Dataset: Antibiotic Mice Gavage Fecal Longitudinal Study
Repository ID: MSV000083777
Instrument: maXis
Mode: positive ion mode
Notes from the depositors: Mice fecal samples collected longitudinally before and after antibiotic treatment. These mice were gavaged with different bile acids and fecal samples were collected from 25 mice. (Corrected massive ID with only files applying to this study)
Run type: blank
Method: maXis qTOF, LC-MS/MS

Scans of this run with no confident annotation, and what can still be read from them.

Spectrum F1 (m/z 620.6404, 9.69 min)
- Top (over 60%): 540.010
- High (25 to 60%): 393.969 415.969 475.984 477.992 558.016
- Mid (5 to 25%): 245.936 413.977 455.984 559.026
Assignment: Reads as inorganic or metal-containing ion.

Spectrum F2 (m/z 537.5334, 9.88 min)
- Top (over 60%): 282.279 [C18H36NO+]
- Mid (5 to 25%): 281.290 281.314 283.287 299.307 [C18H39N2O+] 300.298
- Low (up to 5%): 311.132
Assignment: [M+H]+ of C34H68N2O2; a weak lead is N-[2-(hexadecanoylamino)ethyl]hexadecanamide, CCCCCCCCCCCCCCCC(=O)NCCNC(=O)CCCCCCCCCCCCCCC or something close to it. Class: Fatty Acyls.
Ranked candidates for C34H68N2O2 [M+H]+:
  N-[2-(hexadecanoylamino)ethyl]hexadecanamide, CCCCCCCCCCCCCCCC(=O)NCCNC(=O)CCCCCCCCCCCCCCC: 67%
  not listed: 33%

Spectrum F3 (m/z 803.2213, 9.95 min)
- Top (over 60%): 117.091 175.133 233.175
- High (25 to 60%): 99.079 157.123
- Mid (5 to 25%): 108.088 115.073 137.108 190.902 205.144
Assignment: Fragments with one fitting formula: 157.123 C9H17O2+, 137.108 C8H13N2+. No confident formula. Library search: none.

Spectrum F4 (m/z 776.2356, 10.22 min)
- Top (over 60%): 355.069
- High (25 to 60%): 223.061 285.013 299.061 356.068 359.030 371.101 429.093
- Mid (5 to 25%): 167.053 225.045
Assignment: Reads as siloxane background ion.

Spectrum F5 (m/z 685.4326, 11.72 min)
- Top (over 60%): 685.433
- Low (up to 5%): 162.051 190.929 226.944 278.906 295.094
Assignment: Composition C42H63NaO4P+; not identified further. This ion alone may not settle the call.

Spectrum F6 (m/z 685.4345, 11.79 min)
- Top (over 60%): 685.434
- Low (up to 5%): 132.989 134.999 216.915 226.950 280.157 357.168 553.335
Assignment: Ion formula probably C42H63NaO4P+. This ion alone may not settle the call.

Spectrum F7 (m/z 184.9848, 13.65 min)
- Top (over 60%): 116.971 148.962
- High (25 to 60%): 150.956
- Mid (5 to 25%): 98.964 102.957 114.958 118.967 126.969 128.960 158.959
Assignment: Reads as inorganic or metal-containing ion.

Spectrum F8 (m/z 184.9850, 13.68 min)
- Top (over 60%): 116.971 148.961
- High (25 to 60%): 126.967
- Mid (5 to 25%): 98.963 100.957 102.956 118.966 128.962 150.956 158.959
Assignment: Reads as inorganic or metal-containing ion.
